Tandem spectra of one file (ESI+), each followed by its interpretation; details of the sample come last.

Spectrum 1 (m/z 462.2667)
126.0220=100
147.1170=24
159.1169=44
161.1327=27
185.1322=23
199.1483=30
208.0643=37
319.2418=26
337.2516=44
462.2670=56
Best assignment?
Ion formula probably C26H40NO4S+. (p = 0.64). Elutes at 3.7 min.

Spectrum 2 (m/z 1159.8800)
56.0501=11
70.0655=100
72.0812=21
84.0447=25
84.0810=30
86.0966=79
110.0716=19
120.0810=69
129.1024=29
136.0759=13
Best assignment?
By mass alone: 120.0810 C8H10N+, 86.0966 C5H12N+, 70.0655 C4H8N+. Elutes at 4.5 min.

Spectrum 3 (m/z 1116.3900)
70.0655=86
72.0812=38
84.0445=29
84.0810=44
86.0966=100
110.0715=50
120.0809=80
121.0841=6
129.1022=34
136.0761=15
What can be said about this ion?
By mass alone: 120.0809 C8H10N+, 86.0966 C5H12N+, 70.0655 C4H8N+. Elutes at 4.7 min.

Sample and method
Organism or sample type: Mus musculus
Mass spectrometer: Q Exactive
Preparation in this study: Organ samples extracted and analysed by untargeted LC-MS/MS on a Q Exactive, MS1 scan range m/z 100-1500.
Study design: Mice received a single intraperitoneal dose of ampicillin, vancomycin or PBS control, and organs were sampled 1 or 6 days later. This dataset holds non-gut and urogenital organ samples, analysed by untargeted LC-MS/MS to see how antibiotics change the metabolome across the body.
Sex: female
Material: thymus
Data set: ABX 3D Mouse Plates 22-28
Accession: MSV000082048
